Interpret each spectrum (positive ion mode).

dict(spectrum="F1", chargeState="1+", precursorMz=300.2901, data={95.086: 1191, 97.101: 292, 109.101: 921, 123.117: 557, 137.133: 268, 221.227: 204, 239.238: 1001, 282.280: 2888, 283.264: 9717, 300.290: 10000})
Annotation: Likely Palmitoylethanolamide, CCCCCCCCCCCCCCCC(=O)NCCO or a close isomer (C18H37NO2, [M+H]+). Likely class: Organonitrogen compounds. Retention time: 531 s.
Ranked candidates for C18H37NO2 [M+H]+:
- Palmitoylethanolamide, CCCCCCCCCCCCCCCC(=O)NCCO: 0.75
- 2-aminoethyl hexadecanoate, CCCCCCCCCCCCCCCC(=O)OCCN: 0.04
- other: 0.21
Assigned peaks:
- 300.290 C18H38NO2+ precursor
- 283.264 C18H35O2+ (NH3 lost)
- 282.280 C18H36NO+ (H2O lost)
- 239.238 C16H31O+ (C2H7NO lost)
- 123.117 C9H15+
- 109.101 C8H13+
- 95.086 C7H11+

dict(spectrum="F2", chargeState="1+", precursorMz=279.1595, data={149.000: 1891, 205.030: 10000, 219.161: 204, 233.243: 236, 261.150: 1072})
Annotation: Ion formula C16H23O4+; adduct and structure open. This scan alone may not settle the call. Some main peaks are unassigned, so the spectrum may be mixed. Retention time: 534 s.

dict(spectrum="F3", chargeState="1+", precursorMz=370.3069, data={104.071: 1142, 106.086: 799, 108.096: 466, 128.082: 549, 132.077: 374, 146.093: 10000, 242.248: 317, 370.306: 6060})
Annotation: Ranked ion formulas (unconfirmed): C20H40N3O3+ (score 0.85, explains 84%). If right, neutral C20H39N3O3, [M+H]+. If C20H40N3O3+: peaks explained: 146.093 C5H12N3O2+, 128.082 C5H10N3O+, 106.086 C4H12NO2+, 104.071 C4H10NO2+. Retention time: 544 s.

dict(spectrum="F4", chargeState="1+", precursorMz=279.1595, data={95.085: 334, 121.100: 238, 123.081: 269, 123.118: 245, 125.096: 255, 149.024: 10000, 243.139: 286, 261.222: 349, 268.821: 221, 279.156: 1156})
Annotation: Tentatively Dibutyl phthalate, CCCCOC(=O)c1ccccc1C(=O)OCCCC or a related isomer (C16H22O4, [M+H]+). Likely class: Benzene and substituted derivatives. Retention time: 553 s.
Ranked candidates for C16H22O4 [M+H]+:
- Dibutyl phthalate, CCCCOC(=O)c1ccccc1C(=O)OCCCC: 0.51
- Diisobutyl phthalate, CC(C)COC(=O)c1ccccc1C(=O)OCC(C)C: 0.07
- MEHP, CCCCC(CC)COC(=O)c1ccccc1C(=O)O: 0.05
- other: 0.37
Assigned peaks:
- 149.024 C8H5O3+

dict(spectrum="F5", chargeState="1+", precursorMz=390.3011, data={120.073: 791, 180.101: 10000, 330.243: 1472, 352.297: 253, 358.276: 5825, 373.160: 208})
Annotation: Ion formula probably C24H40NO3+. This scan alone may not settle the call. Retention time: 556 s.

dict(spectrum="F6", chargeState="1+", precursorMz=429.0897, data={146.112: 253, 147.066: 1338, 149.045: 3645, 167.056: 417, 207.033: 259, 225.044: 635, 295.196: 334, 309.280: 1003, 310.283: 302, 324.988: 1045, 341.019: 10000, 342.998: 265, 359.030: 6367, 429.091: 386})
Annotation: Reads as siloxane background ion. Retention time: 562 s.

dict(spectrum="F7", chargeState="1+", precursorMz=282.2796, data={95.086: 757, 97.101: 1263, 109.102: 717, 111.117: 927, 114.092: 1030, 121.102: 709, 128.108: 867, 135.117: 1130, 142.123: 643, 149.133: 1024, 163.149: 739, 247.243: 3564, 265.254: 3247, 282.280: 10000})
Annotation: A weak lead: FA 18:1 amide, C18H35NO, [M+H]+. Retention time: 565 s.
Assigned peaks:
- 282.280 C18H36NO+ precursor
- 265.254 C18H33O+ (NH3 lost)
- 247.243 C18H31+ (H2O + NH3 lost)
- 149.133 C11H17+
- 142.123 C8H16NO+
- 135.117 C10H15+
- 128.108 C7H14NO+
- 121.102 C9H13+
- 114.092 C6H12NO+
- 111.117 C8H15+
- 109.102 C8H13+
- 97.101 C7H13+
- 95.086 C7H11+

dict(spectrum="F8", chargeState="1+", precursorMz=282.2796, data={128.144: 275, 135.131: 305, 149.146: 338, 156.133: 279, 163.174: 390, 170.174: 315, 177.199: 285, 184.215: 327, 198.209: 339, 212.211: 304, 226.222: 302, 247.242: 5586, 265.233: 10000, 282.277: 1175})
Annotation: Ion formula probably C18H36NO+. Some main peaks are unassigned, so the spectrum may be mixed. Retention time: 565 s.

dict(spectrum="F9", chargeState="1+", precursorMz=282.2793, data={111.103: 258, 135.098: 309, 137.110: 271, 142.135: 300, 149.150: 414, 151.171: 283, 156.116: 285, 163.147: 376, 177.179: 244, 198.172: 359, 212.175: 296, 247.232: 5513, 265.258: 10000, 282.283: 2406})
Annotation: Ion formula probably C18H36NO+. This scan alone may not settle the call. Some main peaks are unassigned, so the spectrum may be mixed. Retention time: 574 s.

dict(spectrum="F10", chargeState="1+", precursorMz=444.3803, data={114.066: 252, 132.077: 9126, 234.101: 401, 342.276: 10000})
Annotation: Ion formula probably C24H50N3O4+. This scan alone may not settle the call. Retention time: 579 s.
Assigned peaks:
- 342.276 C18H36N3O3+
- 132.077 C4H10N3O2+

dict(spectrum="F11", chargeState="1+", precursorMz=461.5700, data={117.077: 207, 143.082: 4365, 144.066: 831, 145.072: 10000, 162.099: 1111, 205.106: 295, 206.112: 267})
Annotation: Fragments with one fitting formula: 144.066 C6H10NO3+, 143.082 C6H11N2O2+. Retention time: 581 s.

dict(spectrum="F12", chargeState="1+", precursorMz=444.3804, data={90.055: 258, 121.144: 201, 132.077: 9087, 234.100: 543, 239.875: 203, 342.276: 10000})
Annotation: Ion formula probably C24H50N3O4+. This scan alone may not settle the call. Retention time: 588 s.
Assigned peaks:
- 342.276 C18H36N3O3+
- 132.077 C4H10N3O2+

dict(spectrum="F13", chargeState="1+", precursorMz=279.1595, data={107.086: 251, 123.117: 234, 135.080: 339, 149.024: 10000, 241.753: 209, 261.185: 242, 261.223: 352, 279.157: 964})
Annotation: Tentatively Dibutyl phthalate, CCCCOC(=O)c1ccccc1C(=O)OCCCC or a related isomer (C16H22O4, [M+H]+). Likely class: Benzene and substituted derivatives. Retention time: 591 s.
Ranked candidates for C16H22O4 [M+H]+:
- Dibutyl phthalate, CCCCOC(=O)c1ccccc1C(=O)OCCCC: 0.51
- Diisobutyl phthalate, CC(C)COC(=O)c1ccccc1C(=O)OCC(C)C: 0.07
- MEHP, CCCCC(CC)COC(=O)c1ccccc1C(=O)O: 0.05
- other: 0.37
Assigned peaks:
- 279.157 C16H23O4+ precursor
- 149.024 C8H5O3+

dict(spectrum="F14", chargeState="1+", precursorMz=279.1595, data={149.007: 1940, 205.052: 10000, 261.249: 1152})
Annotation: Ion formula C16H23O4+; adduct and structure open. This scan alone may not settle the call. Some main peaks are unassigned, so the spectrum may be mixed. Retention time: 592 s.

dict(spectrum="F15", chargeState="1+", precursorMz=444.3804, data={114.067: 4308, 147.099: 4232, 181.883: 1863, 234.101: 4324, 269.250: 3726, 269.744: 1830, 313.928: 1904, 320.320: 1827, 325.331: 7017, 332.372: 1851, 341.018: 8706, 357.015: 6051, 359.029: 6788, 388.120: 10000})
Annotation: Ion formula probably C24H50N3O4+. This ion alone may not settle the call. Retention time: 609 s.

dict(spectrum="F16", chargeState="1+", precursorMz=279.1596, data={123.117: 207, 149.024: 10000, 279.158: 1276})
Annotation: Likely formula C16H22O4 ([M+H]+, ion C16H23O4+). Likely class: Benzene and substituted derivatives. Retention time: 615 s.
Ranked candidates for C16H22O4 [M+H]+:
- Dibutyl phthalate, CCCCOC(=O)c1ccccc1C(=O)OCCCC: 0.27
- Diisobutyl phthalate, CC(C)COC(=O)c1ccccc1C(=O)OCC(C)C: 0.06
- Octyl hydrogen phthalate, CCCCCCCCOC(=O)c1ccccc1C(=O)O: 0.05
- other: 0.62
Assigned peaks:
- 279.158 C16H23O4+ precursor
- 149.024 C8H5O3+

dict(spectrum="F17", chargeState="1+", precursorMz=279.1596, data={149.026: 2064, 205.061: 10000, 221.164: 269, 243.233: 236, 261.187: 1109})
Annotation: Ion formula probably C16H23O4+. This scan alone may not settle the call. Some main peaks are unassigned, so the spectrum may be mixed. Retention time: 616 s.

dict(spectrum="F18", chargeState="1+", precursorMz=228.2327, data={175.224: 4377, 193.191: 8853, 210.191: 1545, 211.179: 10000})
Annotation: Ion formula probably C14H30NO+. This scan alone may not settle the call. Some main peaks are unassigned, so the spectrum may be mixed. Retention time: 619 s.

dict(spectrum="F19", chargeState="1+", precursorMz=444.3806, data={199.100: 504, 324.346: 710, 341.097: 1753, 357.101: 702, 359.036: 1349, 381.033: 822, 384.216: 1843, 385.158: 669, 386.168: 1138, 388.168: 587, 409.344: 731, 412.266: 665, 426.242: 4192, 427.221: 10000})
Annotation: Reads as siloxane background ion. This scan alone may not settle the call. Retention time: 620 s.

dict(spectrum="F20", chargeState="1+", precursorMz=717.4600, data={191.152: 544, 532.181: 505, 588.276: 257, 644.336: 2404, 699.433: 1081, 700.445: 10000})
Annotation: Ion formula probably C42H61N4O6+. This scan alone may not settle the call. Some main peaks are unassigned, so the spectrum may be mixed. Retention time: 630 s.

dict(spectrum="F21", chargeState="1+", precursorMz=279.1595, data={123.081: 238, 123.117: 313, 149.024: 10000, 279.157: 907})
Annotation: Tentatively Dibutyl phthalate, CCCCOC(=O)c1ccccc1C(=O)OCCCC or a related isomer (C16H22O4, [M+H]+). Retention time: 636 s.
Ranked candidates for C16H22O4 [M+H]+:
- Dibutyl phthalate, CCCCOC(=O)c1ccccc1C(=O)OCCCC: 0.51
- Diisobutyl phthalate, CC(C)COC(=O)c1ccccc1C(=O)OCC(C)C: 0.07
- MEHP, CCCCC(CC)COC(=O)c1ccccc1C(=O)O: 0.05
- other: 0.37
Assigned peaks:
- 279.157 C16H23O4+ precursor
- 149.024 C8H5O3+

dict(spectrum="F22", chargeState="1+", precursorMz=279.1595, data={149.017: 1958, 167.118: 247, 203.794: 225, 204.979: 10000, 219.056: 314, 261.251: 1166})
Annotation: Ion formula C16H23O4+; adduct and structure open. This scan alone may not settle the call. Some main peaks are unassigned, so the spectrum may be mixed. Retention time: 636 s.

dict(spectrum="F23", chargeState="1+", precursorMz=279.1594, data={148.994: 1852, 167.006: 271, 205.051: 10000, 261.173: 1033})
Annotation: Ion formula probably C16H23O4+. Some main peaks are unassigned, so the spectrum may be mixed. Retention time: 646 s.

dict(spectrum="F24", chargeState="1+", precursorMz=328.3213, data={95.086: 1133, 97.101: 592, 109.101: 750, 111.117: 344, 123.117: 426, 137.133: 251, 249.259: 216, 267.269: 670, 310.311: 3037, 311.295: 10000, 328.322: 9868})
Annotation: Likely NAE 18:0, CCCCCCCCCCCCCCCCCC(=O)NCCO or a close isomer (C20H41NO2, [M+H]+). Likely class: Organonitrogen compounds. Retention time: 651 s.
Ranked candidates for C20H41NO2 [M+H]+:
- NAE 18:0, CCCCCCCCCCCCCCCCCC(=O)NCCO: 0.70
- other: 0.30
Assigned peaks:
- 328.322 C20H42NO2+ precursor
- 311.295 C20H39O2+ (NH3 lost)
- 310.311 C20H40NO+ (H2O lost)
- 267.269 C18H35O+ (C2H7NO lost)
- 123.117 C9H15+
- 109.101 C8H13+
- 97.101 C7H13+
- 95.086 C7H11+

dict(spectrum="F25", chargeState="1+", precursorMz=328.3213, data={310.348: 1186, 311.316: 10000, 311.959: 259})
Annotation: Ion formula C20H42NO2+; adduct and structure open. Retention time: 652 s.

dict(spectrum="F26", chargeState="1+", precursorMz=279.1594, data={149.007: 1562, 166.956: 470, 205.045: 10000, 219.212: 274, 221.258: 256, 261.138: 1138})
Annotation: Ion formula C16H23O4+; adduct and structure open. This scan alone may not settle the call. Some main peaks are unassigned, so the spectrum may be mixed. Retention time: 657 s.

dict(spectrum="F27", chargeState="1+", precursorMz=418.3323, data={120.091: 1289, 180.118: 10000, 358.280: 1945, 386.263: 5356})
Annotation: Ion formula C26H44NO3+; adduct and structure open. This scan alone may not settle the call. Some main peaks are unassigned, so the spectrum may be mixed. Retention time: 664 s.

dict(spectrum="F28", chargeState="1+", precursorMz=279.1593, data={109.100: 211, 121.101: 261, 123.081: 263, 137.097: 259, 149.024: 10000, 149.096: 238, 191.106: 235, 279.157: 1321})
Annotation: Tentatively Dibutyl phthalate, CCCCOC(=O)c1ccccc1C(=O)OCCCC or a related isomer (C16H22O4, [M+H]+). Retention time: 666 s.
Ranked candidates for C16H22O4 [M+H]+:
- Dibutyl phthalate, CCCCOC(=O)c1ccccc1C(=O)OCCCC: 0.51
- Diisobutyl phthalate, CC(C)COC(=O)c1ccccc1C(=O)OCC(C)C: 0.07
- MEHP, CCCCC(CC)COC(=O)c1ccccc1C(=O)O: 0.05
- other: 0.37
Assigned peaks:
- 279.157 C16H23O4+ precursor
- 149.024 C8H5O3+

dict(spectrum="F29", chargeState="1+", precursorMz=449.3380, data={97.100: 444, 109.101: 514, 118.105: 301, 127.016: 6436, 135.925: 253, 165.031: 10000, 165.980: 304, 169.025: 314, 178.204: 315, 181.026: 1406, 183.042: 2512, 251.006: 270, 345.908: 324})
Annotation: Ion formula probably C26H45N2O4+. This scan alone may not settle the call. Some main peaks are unassigned, so the spectrum may be mixed. Retention time: 673 s.

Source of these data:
Sample origin: Homo sapiens
Instrument: LTQ Velos ETD
Clinical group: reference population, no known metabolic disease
Material: cerebrospinal fluid
Method: LC-MS/MS lipidomics, positive mode
Project: Undiagnosed Disease Network Study Results, CSF lipidomics and metabolomics
